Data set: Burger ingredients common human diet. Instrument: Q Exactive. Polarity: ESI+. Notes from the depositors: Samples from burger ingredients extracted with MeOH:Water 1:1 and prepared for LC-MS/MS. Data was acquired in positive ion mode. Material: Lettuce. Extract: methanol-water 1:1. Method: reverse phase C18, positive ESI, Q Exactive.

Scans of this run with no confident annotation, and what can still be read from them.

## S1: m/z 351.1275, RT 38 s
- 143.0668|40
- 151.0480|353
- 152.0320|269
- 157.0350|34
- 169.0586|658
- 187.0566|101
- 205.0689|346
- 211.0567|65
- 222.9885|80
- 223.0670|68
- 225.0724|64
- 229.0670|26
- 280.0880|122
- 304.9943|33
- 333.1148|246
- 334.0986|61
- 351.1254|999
Neutral losses: C6H10O4 to 205.0689. Tentative formulas, best first: C13H20N4NaO6+, score 0.14.

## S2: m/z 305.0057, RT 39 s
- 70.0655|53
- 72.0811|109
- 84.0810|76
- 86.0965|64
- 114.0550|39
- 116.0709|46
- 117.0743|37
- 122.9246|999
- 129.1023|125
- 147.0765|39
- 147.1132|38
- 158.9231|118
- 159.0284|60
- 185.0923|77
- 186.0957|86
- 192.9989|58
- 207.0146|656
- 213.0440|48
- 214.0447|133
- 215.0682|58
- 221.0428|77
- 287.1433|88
By mass alone: 86.0965 C5H12N+, 84.0810 C5H10N+, 72.0811 C4H10N+, 70.0655 C4H8N+.

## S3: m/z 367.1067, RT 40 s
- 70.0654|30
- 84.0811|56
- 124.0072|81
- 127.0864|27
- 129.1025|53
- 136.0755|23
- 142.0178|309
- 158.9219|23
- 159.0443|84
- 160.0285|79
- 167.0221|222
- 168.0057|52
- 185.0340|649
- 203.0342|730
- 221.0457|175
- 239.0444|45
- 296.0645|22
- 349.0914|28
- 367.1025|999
By mass alone: 129.1025 C6H13N2O+, 84.0811 C5H10N+.
